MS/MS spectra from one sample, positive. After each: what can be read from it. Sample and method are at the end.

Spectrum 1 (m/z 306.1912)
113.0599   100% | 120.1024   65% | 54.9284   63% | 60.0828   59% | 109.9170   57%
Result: Ion formula probably C14H28NO6+. Another ion of the same compound would help confirm this. Much of the strong signal is not assigned to this ion. Elutes at 773 s. Collision energy 30.

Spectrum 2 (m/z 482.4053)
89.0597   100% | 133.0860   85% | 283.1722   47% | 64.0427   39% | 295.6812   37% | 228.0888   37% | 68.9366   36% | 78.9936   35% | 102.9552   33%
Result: Ion formula C25H56NO7+; adduct and structure open. This scan alone may not settle the call. Much of the strong signal is not assigned to this ion. Elutes at 773 s. Collision energy 30.

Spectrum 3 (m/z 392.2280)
149.0233   100% = C8H5O3+ | 150.0266   40% | 71.0854   22% = C5H11+ | 88.1119   17% | 167.0339   16% = C8H7O4+ | 57.0698   11% = C4H9+ | 97.0650   7% = C6H9O+ | 113.0597   6% = C6H9O2+
Result: Ion formula probably C18H34NO8+. The call may need more than this one scan. Estimated probability 0.72. The spectrum may be mixed. Elutes at 774 s. Collision energy 30.

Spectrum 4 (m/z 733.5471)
592.5295   100% = C37H70NO4+ | 591.5276   53% | 184.0734   46% = C5H15NO4P+ | 590.5239   35% | 81.0695   16% = C6H9+ | 95.0853   14% = C7H11+ | 123.0797   13% = C8H11O+ | 109.1012   12% = C8H13+
Result: Ion formula probably C39H78N2O8P+. Another ion of the same compound would help confirm this. Estimated probability 0.89. Elutes at 773 s. Collision energy 30.

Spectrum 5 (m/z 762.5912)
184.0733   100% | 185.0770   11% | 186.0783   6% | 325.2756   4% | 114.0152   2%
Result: Likely the lipid PC 34:1 (C42H82NO8P, [M+H]+). What was isolated is the M+2 isotope of that ion. Estimated probability 0.87. Elutes at 772 s. Collision energy 30.

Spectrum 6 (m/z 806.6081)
184.0733   100% = C5H15NO4P+ | 591.5336   25% = C38H71O4+ | 185.0766   11% | 799.8157   8% | 102.0557   8% = C4H8NO2+ | 282.8799   8% | 130.1110   8% | 752.3540   7% | 676.4544   7%
Result: Likely formula C47H84NO7P ([M+H]+, ion C47H85NO7P+). This scan alone may not settle the call. Estimated probability 0.91. The spectrum may be mixed. Elutes at 773 s. Collision energy 30.

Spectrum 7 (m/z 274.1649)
111.0806   100% = C7H11O+ | 211.1328   92% = C12H19O3+ loss of CH5NO2 | 221.1151   83% | 113.0595   83% = C6H9O2+ | 193.1222   78% = C12H17O2+ loss of CH7NO3 | 70.9063   71%
Result: Ion formula probably C13H24NO5+. This scan alone may not settle the call. Estimated probability 0.88. Elutes at 773 s. Collision energy 30.

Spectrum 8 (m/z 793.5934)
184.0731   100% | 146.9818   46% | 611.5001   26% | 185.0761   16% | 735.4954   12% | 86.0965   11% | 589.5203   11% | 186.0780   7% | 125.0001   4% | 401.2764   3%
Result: Likely the lipid PC 38:4 (C46H84NO8P, [M+H-H2O]+). What was isolated is the M+1 isotope of that ion. Estimated probability 0.81. Elutes at 774 s. Collision energy 30.

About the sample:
Organism: Caenorhabditis elegans
Mass spectrometer: Thermo Orbitrap ID-X Tribrid
Material: whole worms (day 1 adults)
Method: positive mode lipidomics, C18
Genotype: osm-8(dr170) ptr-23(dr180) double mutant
Medium: NGM plates with OP50, 51 mM NaCl
Time: day 1 adult
Sample metadata: sample source: C.Elegans tissue
Dataset: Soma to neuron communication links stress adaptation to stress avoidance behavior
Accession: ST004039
